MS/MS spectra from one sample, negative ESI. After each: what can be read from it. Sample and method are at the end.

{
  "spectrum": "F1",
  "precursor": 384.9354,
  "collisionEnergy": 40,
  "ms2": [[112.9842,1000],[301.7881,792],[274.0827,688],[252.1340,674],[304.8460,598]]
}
Reads as inorganic or metal-containing ion. Retention time: 0.4 min.

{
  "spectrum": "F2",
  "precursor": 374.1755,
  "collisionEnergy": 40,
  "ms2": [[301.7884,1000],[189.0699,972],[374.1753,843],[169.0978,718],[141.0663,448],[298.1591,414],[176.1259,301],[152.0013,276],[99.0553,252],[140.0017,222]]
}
Not annotated. Retention time: 0.5 min.

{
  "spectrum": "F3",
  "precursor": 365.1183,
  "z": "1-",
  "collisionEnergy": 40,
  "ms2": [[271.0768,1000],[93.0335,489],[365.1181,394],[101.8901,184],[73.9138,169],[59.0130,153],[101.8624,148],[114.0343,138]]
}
Formula candidates: C20H18ClN4O- (score 0.52, explains 56%). The first would be C20H19ClN4O as [M-H]-. Retention time: 0.6 min.

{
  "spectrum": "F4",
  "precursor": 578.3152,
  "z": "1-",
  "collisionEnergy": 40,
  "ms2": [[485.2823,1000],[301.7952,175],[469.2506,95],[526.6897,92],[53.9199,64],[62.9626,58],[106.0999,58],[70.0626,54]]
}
No confident match or formula. Retention time: 1.1 min.

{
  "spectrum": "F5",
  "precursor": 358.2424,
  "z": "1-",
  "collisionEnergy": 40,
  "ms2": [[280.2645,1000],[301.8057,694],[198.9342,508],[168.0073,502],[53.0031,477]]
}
Tentative composition C19H36NO3S-. Some main peaks are unassigned, so the spectrum may be mixed. Retention time: 1.3 min.

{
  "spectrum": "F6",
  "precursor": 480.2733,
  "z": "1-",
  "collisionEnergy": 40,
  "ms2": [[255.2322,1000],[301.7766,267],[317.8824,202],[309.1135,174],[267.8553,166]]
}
Formula candidates: C22H43NO8P- (score 0.21, explains 36%). Retention time: 1.8 min.

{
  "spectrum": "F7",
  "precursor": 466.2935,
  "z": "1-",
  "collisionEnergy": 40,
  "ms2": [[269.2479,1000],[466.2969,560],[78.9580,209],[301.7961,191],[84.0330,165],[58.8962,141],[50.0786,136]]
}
Formula candidates: C24H40N3O6- (score 0.21, explains 46%). Retention time: 2.1 min.

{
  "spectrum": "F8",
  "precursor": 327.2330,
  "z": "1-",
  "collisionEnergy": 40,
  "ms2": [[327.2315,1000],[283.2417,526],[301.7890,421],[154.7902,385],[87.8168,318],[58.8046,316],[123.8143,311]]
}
Ion formula C22H31O2-; adduct and structure open. A better scan would help confirm this. Some main peaks are unassigned, so the spectrum may be mixed. Retention time: 2.1 min.

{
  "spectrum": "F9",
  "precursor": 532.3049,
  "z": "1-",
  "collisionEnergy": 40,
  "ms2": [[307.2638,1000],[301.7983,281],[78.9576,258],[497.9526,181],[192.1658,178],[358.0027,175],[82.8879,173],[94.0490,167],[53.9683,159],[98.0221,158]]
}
Formula candidates: C26H47NO8P- (score 0.32, explains 20%). Retention time: 2.2 min.

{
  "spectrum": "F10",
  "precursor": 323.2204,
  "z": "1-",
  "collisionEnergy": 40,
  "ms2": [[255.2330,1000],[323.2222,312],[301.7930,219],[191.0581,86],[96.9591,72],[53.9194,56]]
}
Tentative composition C19H31O4-. Retention time: 2.8 min.

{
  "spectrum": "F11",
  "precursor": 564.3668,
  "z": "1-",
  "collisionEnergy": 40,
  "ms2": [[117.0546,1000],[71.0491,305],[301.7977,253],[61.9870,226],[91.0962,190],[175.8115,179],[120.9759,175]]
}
Formula candidates: C30H50N3O7- (score 0.16, explains 41%). Retention time: 3.0 min.

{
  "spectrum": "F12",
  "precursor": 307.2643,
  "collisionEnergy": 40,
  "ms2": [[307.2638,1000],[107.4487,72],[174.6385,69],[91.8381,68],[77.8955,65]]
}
Tentative composition C20H35O2-. May be an in-source fragment. Retention time: 3.8 min.

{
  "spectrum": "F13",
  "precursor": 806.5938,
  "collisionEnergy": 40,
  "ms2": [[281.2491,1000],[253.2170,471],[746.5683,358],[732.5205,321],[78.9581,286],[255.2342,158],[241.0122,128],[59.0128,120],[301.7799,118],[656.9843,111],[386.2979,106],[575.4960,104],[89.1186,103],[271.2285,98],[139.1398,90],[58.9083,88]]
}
Likely the lipid PC 34:0 (C42H84NO8P, [M+HCOO]-). The spectrum may be mixed. Retention time: 4.0 min.
Peak formulas, by exact mass: m/z 746.5683 C41H81NO8P- (C2H4O2 lost); m/z 281.2491 C18H33O2-; m/z 271.2285 C16H31O3-; m/z 253.2170 C16H29O2-; m/z 241.0122 C6H10O8P-; m/z 78.9581 O3P-

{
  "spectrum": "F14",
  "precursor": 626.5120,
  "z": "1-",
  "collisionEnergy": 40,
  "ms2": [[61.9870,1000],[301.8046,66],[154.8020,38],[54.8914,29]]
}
Reads as inorganic or metal-containing ion. Retention time: 4.2 min.

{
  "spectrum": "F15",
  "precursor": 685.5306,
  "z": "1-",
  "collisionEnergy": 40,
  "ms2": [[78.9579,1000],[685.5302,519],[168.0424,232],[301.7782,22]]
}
Tentative composition C38H74N2O6P-. Retention time: 4.5 min.

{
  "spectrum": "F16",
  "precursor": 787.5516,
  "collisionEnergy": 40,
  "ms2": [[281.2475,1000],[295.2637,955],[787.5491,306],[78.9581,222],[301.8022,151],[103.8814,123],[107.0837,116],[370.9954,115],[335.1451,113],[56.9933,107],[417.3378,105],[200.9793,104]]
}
Tentative composition C43H80O10P-. Likely class: Glycerophospholipids. Retention time: 4.8 min.
Peak formulas, by exact mass: m/z 787.5491 C43H80O10P- precursor; m/z 417.3378 C27H45O3-; m/z 295.2637 C19H35O2-; m/z 281.2475 C18H33O2-; m/z 78.9581 O3P-

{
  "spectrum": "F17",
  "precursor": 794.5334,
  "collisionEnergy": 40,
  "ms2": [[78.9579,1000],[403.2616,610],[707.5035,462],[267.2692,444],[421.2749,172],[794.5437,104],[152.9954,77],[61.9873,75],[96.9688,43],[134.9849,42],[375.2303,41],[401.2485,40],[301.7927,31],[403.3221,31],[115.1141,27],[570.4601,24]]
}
Ion formula C44H77NO9P-; adduct and structure open. Retention time: 5.2 min.

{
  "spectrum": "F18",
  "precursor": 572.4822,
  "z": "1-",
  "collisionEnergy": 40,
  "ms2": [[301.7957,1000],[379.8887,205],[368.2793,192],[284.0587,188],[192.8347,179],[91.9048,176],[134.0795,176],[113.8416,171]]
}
Ion formula C34H67ClNO3-; adduct and structure open. This ion alone may not settle the call. Some main peaks are unassigned, so the spectrum may be mixed. Retention time: 6.0 min.

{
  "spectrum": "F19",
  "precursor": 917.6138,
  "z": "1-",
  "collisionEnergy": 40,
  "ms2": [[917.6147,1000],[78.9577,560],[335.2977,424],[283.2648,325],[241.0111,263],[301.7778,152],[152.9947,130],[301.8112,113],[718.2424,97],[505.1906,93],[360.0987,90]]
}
Tentative composition C49H90O13P-. The call may need more than this one scan. Retention time: 6.0 min.

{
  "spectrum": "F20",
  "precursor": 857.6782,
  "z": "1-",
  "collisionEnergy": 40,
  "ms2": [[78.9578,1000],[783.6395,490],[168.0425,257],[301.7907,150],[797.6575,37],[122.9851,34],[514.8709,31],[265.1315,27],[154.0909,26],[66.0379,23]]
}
Ion formula C48H94N2O8P-; adduct and structure open. Retention time: 6.8 min.

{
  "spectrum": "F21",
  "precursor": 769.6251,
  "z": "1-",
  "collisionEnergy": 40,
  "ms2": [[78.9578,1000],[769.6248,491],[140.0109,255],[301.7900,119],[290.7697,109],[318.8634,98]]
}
Tentative composition C44H86N2O6P-. Retention time: 7.2 min.

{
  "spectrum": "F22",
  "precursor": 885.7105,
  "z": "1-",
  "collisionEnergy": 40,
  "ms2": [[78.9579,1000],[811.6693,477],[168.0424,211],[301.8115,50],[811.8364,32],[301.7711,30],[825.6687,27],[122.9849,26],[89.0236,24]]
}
Ion formula C50H98N2O8P-; adduct and structure open. Retention time: 7.4 min.

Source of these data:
Organism or sample type: Homo sapiens
MS platform: Thermo Q Exactive HF hybrid Orbitrap
Treatment: mock infection (DMEM only)
Time: 4 days
Material: A549 cells
Strain: A549
Data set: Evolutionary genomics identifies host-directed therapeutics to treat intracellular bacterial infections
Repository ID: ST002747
